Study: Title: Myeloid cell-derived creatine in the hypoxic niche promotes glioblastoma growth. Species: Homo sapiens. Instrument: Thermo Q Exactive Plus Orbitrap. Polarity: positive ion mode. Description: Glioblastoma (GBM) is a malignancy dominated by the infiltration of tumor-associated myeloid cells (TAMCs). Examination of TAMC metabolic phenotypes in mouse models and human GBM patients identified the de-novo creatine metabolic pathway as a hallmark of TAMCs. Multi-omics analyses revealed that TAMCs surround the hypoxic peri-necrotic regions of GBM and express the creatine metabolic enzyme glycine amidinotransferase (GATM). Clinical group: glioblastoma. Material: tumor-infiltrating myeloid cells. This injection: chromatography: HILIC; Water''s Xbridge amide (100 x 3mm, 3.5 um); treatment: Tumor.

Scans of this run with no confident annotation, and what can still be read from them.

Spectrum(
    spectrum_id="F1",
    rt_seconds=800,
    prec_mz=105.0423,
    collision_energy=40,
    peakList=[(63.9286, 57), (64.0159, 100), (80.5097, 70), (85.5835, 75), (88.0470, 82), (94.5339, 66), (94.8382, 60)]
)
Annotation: Tentative composition C4H6N2Na+. Some main peaks are unassigned, so the spectrum may be mixed.

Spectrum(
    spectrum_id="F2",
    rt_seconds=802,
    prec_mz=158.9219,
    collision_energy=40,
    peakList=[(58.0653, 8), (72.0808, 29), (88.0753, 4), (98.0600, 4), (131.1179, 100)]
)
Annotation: No confident formula. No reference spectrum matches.

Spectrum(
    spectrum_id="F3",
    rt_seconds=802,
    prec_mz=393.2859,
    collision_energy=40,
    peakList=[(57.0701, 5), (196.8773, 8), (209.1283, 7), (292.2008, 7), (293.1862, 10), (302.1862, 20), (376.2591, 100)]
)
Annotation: Losses from the precursor: NH3 to 376.2591. Peaks explained: 376.2591 C21H34N3O3+, 293.1862 C16H25N2O3+. Tentatively CC(C)(C)C(=O)Nc1cc(NC(=O)C(C)(C)C)cc(NC(=O)C(C)(C)C)c1 (C21H33N3O3, [M+NH4]+). Estimated probability 0.60.
Possible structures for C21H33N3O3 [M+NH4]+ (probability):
CC(C)(C)C(=O)Nc1cc(NC(=O)C(C)(C)C)cc(NC(=O)C(C)(C)C)c1, p=0.60
something else, p=0.40

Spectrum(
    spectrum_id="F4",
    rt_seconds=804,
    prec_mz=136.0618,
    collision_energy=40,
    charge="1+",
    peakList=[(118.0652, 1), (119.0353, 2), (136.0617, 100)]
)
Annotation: Losses from the precursor: NH3 to 119.0353. The ion is C5H6N5+. A better scan would help confirm this. Estimated probability 0.98.

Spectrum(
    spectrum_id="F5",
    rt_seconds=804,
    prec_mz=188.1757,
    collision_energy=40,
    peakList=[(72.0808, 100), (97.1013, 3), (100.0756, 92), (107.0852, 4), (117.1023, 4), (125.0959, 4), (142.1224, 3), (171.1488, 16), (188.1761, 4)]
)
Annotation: Losses from the precursor: NH3 to 171.1488. Assigned ions: 171.1488 C9H19N2O+, 117.1023 C5H13N2O+, 100.0756 C5H10NO+, 72.0808 C4H10N+. [M+H]+ of C9H21N3O; probably N8-Acetylspermidine, CC(=O)NCCCCNCCCN or a near isomer. Likely class: Carboximidic acids and derivatives. Estimated probability 0.70.
Possible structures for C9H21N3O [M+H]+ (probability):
N1-Acetylspermidine, CC(=O)NCCCNCCCCN, p=0.30
N8-Acetylspermidine, CC(=O)NCCCCNCCCN, p=0.06
something else, p=0.64

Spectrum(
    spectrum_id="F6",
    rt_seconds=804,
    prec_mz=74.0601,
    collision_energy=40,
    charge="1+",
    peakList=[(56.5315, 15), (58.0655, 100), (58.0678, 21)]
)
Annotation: The ion is C3H8NO+.

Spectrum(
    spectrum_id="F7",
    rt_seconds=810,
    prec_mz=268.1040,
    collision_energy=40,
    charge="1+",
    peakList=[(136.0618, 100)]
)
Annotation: Losses from the precursor: C5H8O4 to 136.0618. C10H14N5O4+; most likely C10H13N5O4 as [M+H]+. No structure assigned. A better scan would help confirm this. Estimated probability 0.73.
Possible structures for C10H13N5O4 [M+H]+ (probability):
Adenosine, Nc1ncnc2c1ncn2C1OC(CO)C(O)C1O, p=0.32
2-(hydroxymethyl)-5-(2-imino-1H-purin-9-yl)oxolane-3,4-diol, N=c1nc2c(c[nH]1)ncn2C1OC(CO)C(O)C1O, p=0.04
something else, p=0.64

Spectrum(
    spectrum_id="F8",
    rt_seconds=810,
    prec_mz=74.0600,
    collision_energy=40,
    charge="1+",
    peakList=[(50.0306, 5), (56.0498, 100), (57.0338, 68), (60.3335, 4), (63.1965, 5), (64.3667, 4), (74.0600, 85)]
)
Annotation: Losses from the precursor: NH3 to 57.0338, H2O to 56.0498. Peaks explained: 57.0338 C3H5O+, 56.0498 C3H6N+. C3H8NO+; most likely C3H7NO as [M+H]+. No structure assigned. Estimated probability 0.74.
Possible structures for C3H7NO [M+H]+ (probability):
2-aminoprop-2-en-1-ol, C=C(N)CO, p=0.08
N-Methylacetamide, CNC(C)=O, p=0.06
Propanamide, CCC(N)=O, p=0.05
Aminoacetone, CC(=O)CN, p=0.05
something else, p=0.76

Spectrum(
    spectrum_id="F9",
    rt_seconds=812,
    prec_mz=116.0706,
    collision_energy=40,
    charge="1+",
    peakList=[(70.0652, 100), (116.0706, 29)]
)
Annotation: Losses from the precursor: CH2O2 to 70.0652. [M+H]+ of C5H9NO2: Proline, O=C(O)C1CCCN1. Likely class: Carboxylic acids and derivatives. A better scan would help confirm this. Estimated probability 0.90.
Possible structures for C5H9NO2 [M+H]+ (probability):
Proline, O=C(O)C1CCCN1, p=0.90
something else, p=0.10

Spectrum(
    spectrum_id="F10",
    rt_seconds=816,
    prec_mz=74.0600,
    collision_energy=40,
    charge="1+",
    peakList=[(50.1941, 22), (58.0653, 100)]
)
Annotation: The ion is C3H8NO+. A better scan would help confirm this.

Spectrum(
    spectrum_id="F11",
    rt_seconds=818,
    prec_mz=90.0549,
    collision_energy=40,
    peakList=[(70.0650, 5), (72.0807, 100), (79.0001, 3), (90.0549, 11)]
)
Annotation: The ion is C3H8NO2+. Some main peaks are unassigned, so the spectrum may be mixed.

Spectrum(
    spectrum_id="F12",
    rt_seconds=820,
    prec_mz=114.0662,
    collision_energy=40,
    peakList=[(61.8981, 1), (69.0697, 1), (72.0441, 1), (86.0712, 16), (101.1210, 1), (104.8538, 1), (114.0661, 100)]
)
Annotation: Losses from the precursor: CO to 86.0712. Peaks explained: 86.0712 C3H8N3+, 72.0441 C3H6NO+. [M+H]+ of C4H7N3O; a weak lead is Creatinine, CN1CC(=O)NC1=N or something close to it. Estimated probability 0.52.
Possible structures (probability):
Creatinine, CN1CC(=O)NC1=N as [M+H]+, p=0.36
Creatine, CN(CC(=O)O)C(=N)N as [M+H-H2O]+, p=0.07
something else, p=0.57

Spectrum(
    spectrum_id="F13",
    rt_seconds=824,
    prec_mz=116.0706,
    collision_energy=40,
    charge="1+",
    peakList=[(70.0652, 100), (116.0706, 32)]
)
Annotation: Losses from the precursor: CH2O2 to 70.0652. [M+H]+ of C5H9NO2: Proline, O=C(O)C1CCCN1. Likely class: Carboxylic acids and derivatives. A better scan would help confirm this. Estimated probability 0.90.
Possible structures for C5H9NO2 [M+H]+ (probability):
Proline, O=C(O)C1CCCN1, p=0.90
something else, p=0.10

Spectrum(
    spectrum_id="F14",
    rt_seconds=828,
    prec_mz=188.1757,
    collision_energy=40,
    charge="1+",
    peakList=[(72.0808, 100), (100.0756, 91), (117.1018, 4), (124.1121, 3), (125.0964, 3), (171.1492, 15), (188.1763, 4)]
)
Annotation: Losses from the precursor: NH3 to 171.1492. Assigned ions: 171.1492 C9H19N2O+, 117.1018 C5H13N2O+, 100.0756 C5H10NO+, 72.0808 C4H10N+. [M+H]+ of C9H21N3O; probably N8-Acetylspermidine, CC(=O)NCCCCNCCCN or a near isomer. Likely class: Carboximidic acids and derivatives. Estimated probability 0.70.
Possible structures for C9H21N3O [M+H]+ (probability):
N1-Acetylspermidine, CC(=O)NCCCNCCCCN, p=0.30
N8-Acetylspermidine, CC(=O)NCCCCNCCCN, p=0.06
something else, p=0.64

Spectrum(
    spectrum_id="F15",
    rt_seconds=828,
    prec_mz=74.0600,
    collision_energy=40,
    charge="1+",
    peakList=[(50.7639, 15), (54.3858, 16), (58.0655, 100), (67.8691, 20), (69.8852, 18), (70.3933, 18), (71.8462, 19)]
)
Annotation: The ion is C3H8NO+. A better scan would help confirm this. Some main peaks are unassigned, so the spectrum may be mixed.
